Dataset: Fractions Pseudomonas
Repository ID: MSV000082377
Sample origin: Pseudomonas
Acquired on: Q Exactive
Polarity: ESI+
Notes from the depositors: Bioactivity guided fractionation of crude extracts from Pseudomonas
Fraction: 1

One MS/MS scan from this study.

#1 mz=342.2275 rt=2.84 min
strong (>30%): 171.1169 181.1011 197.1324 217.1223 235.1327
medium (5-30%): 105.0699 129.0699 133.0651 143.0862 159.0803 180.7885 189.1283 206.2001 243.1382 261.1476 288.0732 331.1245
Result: Ranked ion formulas (unconfirmed): C18H32NO5+ (63% of fragment height). Under C18H32NO5+: fragment formulas: 261.1476 C16H21O3+, 243.1382 C16H19O2+, 197.1324 C15H17+, 181.1011 C14H13+, 171.1169 C13H15+, 159.0803 C11H11O+, 143.0862 C11H11+, 133.0651 C9H9O+, 129.0699 C10H9+, 105.0699 C8H9+.
